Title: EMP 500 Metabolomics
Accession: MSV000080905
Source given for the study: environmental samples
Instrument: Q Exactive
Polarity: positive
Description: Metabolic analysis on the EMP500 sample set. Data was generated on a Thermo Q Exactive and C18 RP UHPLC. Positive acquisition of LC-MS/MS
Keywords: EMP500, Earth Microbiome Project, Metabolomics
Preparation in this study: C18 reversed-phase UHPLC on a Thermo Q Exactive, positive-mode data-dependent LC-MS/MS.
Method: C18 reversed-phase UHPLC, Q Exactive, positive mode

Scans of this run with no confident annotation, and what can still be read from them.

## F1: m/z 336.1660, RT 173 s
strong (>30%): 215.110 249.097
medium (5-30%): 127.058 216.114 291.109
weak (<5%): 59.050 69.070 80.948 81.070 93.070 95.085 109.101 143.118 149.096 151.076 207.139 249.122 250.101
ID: Tentative composition C15H30NO3S2+. Likely class: Organonitrogen compounds.
Assigned peaks: 93.070 C7H9+ | 127.058 C7H11S+ | 215.110 C11H19O2S+ (loss of C4H11NOS) | 249.097 C11H21O2S2+ (loss of C4H9NO) | 291.109 C13H23O3S2+ (loss of C2H7N)

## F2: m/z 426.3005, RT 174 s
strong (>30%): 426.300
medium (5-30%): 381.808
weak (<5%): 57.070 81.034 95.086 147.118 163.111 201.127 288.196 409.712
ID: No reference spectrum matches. No confident formula. Small ions: 95.086 C7H11+, 81.034 C5H5O+, 57.070 C4H9+.

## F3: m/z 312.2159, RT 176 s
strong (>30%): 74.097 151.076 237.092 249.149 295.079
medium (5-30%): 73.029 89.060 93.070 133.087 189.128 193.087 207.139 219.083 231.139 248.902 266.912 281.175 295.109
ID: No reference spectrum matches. No confident formula. Small ions: 151.076 C9H11O2+, 133.087 C6H13O3+, 93.070 C7H9+, 89.060 C4H9O2+, 74.097 C4H12N+, 73.029 C3H5O2+.

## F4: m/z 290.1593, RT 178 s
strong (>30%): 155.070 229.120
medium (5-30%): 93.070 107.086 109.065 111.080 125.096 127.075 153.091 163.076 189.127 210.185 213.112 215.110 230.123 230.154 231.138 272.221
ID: Tentative composition C13H24NO6+.
Assigned peaks: 93.070 C7H9+ (loss of C6H15NO6) | 107.086 C8H11+ (loss of C5H13NO6) | 109.065 C7H9O+ (loss of C6H15NO5) | 111.080 C7H11O+ (loss of C6H13NO5) | 125.096 C8H13O+ (loss of C5H11NO5) | 127.075 C7H11O2+ (loss of C6H13NO4) | 153.091 C9H13O2+ (loss of C4H11NO4) | 155.070 C8H11O3+ (loss of C5H13NO3) | 163.076 C10H11O2+ (loss of C3H13NO4) | 213.112 C11H17O4+ (loss of C2H7NO2)

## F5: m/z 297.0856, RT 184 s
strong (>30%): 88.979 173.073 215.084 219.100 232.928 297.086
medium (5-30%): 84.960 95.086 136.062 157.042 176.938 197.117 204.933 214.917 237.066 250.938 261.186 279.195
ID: Tentative composition C16H13N2O4+. This spectrum alone may not be enough to confirm it. Much of the strong signal is not assigned to this ion.

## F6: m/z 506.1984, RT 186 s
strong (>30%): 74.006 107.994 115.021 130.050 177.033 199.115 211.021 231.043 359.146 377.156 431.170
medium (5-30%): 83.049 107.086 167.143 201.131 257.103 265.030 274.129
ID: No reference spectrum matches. No confident formula. Neutral losses: C5H7NO3 to 377.156. Small ions: 130.050 C5H8NO3+, 107.086 C8H11+, 83.049 C5H7O+.

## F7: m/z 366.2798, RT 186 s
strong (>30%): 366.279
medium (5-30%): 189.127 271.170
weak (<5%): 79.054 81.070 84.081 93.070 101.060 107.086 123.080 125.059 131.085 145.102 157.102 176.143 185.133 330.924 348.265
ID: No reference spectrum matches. No confident formula. Small ions: 145.102 C11H13+, 131.085 C10H11+, 107.086 C8H11+, 93.070 C7H9+, 84.081 C5H10N+, 81.070 C6H9+, 79.054 C6H7+.

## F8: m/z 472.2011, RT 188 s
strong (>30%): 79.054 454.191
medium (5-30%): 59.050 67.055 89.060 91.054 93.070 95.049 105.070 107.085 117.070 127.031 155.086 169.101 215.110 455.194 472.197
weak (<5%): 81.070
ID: C23H30N5O4S+; most likely C23H29N5O4S as [M+H]+. No structure assigned.
Assigned peaks: 59.050 C3H7O+ | 67.055 C5H7+ | 79.054 C6H7+ | 81.070 C6H9+ | 91.054 C7H7+ | 93.070 C7H9+ | 95.049 C6H7O+ | 105.070 C8H9+ | 107.085 C8H11+ | 117.070 C9H9+ | 155.086 C12H11+ | 169.101 C13H13+ | 215.110 C11H19O2S+ | 454.191 C23H28N5O3S+ (loss of H2O) | 472.197 C23H30N5O4S+ (precursor)

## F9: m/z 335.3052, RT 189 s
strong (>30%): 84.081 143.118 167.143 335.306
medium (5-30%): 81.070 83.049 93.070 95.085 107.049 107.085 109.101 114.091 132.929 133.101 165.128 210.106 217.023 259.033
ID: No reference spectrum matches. Formula candidates: C21H39N2O+ (score 0.49, explains 71%). Small ions: 165.128 C11H17O+, 143.118 C7H15N2O+, 133.101 C10H13+, 114.091 C6H12NO+, 109.101 C8H13+, 107.085 C8H11+, 95.085 C7H11+, 93.070 C7H9+, 84.081 C5H10N+, 81.070 C6H9+. Commonly read as 84.081 (lysine or pipecolate immonium), though other structures fit.

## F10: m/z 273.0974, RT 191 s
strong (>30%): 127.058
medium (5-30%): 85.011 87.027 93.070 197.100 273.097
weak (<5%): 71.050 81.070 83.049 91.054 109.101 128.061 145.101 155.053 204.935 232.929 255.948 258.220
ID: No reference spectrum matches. Formula candidates: C13H21O2S2+ (score 0.19, explains 81%). Small ions: 93.070 C7H9+.

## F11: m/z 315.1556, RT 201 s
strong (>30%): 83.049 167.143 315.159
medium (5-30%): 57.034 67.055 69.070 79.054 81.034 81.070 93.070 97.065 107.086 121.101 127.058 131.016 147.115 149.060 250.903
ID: Tentative composition C17H24NaO4+. This ion alone may not settle the call.
Assigned peaks: 57.034 C3H5O+ | 67.055 C5H7+ | 69.070 C5H9+ | 79.054 C6H7+ | 81.034 C5H5O+ | 81.070 C6H9+ | 83.049 C5H7O+ | 93.070 C7H9+ | 97.065 C6H9O+ | 107.086 C8H11+ | 121.101 C9H13+ (loss of C8H11NaO4) | 149.060 C9H9O2+ (loss of C8H15NaO2) | 167.143 C11H19O+ (loss of C6H5NaO3) | 315.159 C17H24NaO4+ (precursor)

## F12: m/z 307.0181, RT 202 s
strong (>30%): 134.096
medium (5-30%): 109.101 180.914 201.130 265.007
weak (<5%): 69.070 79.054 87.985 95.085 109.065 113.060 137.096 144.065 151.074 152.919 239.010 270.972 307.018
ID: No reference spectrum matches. Formula candidates: C10H13Cl2N4OS+ (score 0.19, explains 81%).

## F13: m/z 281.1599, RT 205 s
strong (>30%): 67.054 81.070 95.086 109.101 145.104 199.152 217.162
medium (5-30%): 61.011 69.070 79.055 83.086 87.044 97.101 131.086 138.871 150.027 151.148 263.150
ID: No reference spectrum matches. Formula candidates: C13H29O2S2+ (score 0.18, explains 94%). Neutral losses: H2O to 263.150. Small ions: 97.101 C7H13+, 87.044 C4H7O2+, 83.086 C6H11+, 81.070 C6H9+, 79.055 C6H7+, 69.070 C5H9+, 67.054 C5H7+.

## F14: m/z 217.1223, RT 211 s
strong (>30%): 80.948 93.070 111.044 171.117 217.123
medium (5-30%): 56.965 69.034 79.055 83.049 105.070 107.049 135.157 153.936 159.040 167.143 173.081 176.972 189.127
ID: Tentative composition C14H17O2+.
Ranked candidates for C14H16O2 [M+H]+: 5-oxapentacyclo[7.5.1.02,8.03,7.010,14]pentadec-11-en-4-one, O=C1OCC2C1C1C3CC(C4C=CCC43)C21 16% | 5-oxapentacyclo[7.5.1.02,8.03,7.010,14]pentadec-12-en-4-one, O=C1OCC2C1C1C3CC(C4CC=CC43)C21 16% | other 68%
Assigned peaks: 69.034 C4H5O+ (loss of C10H12O) | 79.055 C6H7+ (loss of C8H10O2) | 83.049 C5H7O+ (loss of C9H10O) | 93.070 C7H9+ (loss of C7H8O2) | 105.070 C8H9+ (loss of C6H8O2) | 107.049 C7H7O+ (loss of C7H10O) | 111.044 C6H7O2+ (loss of C8H10) | 171.117 C13H15+ (loss of CH2O2) | 189.127 C13H17O+ (loss of CO) | 217.123 C14H17O2+ (precursor)

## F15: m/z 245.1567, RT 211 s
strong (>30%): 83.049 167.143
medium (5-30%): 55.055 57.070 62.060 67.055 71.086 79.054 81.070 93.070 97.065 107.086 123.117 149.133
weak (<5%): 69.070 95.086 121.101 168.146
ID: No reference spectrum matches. No confident formula. Small ions: 123.117 C9H15+, 97.065 C6H9O+, 83.049 C5H7O+, 81.070 C6H9+, 71.086 C5H11+, 67.055 C5H7+, 57.070 C4H9+, 55.055 C4H7+.
